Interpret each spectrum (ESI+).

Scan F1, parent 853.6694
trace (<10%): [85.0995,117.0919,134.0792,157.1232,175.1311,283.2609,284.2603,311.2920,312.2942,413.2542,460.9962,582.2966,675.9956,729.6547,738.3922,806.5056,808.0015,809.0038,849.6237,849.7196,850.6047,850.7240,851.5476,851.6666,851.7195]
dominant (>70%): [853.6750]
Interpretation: Tentative composition C48H94NaO10+. This ion alone may not settle the call. Elutes at 12.0 min.

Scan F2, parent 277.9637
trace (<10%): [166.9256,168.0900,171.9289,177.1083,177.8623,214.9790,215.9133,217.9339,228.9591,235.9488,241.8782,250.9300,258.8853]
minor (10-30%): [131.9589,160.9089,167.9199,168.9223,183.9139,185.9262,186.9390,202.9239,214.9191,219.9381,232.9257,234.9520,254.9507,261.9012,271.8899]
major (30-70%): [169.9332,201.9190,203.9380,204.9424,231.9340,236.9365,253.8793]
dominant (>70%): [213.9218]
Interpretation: Likely inorganic or metal-containing ion. Estimated probability 0.80. Elutes at 10.8 min.

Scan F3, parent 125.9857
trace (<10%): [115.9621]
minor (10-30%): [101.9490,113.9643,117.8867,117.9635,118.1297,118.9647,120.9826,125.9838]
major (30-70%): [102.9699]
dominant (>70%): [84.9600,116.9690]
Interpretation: Likely inorganic or metal-containing ion. Estimated probability 0.80. Elutes at 12.7 min.

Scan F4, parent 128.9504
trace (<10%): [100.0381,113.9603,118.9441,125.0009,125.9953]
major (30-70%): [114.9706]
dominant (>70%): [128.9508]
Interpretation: Tentative composition C2H3Cl2O2+. A better scan would help confirm this. Elutes at 10.4 min.

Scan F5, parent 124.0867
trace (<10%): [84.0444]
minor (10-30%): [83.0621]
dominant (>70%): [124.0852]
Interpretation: Tentative composition C6H10N3+. A better scan would help confirm this. Elutes at 11.9 min.

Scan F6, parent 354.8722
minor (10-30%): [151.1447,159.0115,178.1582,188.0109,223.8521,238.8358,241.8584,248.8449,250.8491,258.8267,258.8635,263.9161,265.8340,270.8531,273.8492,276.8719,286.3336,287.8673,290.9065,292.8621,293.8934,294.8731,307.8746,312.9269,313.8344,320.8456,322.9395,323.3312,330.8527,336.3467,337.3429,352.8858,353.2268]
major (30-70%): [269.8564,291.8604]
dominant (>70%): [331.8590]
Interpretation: Likely inorganic or metal-containing ion. Estimated probability 0.65. Elutes at 10.8 min.

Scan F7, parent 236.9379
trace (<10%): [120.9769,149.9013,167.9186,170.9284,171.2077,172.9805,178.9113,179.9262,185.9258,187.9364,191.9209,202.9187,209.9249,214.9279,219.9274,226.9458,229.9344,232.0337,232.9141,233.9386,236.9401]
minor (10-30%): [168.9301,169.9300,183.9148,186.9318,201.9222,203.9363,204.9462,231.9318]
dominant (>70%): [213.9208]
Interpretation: Likely inorganic or metal-containing ion. Estimated probability 0.80. Elutes at 13.0 min.

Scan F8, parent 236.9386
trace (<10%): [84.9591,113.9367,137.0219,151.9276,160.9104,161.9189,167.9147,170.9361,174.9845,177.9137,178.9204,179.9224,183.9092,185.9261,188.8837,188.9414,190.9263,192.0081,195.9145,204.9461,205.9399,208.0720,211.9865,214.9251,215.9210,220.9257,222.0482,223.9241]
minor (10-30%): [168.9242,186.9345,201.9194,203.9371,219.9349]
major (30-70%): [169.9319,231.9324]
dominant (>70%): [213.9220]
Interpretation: Likely inorganic or metal-containing ion. Estimated probability 0.80. Elutes at 10.5 min.

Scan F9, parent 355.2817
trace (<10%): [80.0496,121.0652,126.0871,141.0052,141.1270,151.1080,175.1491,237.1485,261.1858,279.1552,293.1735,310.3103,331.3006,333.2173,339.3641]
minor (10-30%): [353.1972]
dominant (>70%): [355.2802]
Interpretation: Low-mass fragments fit 141.1270 C9H17O+, 80.0496 C5H6N+. Elutes at 11.9 min.

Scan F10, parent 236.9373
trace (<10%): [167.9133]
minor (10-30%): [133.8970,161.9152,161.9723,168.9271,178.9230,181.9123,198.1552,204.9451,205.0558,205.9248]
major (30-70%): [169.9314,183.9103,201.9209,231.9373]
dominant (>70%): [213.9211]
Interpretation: Likely inorganic or metal-containing ion. Estimated probability 0.80. Elutes at 11.3 min.

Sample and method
Sample origin: Homo sapiens
MS platform: maXis
Material: feces (swab extract)
Extract: 90% ethanol-water
Project: AMG Veg 500 09222016
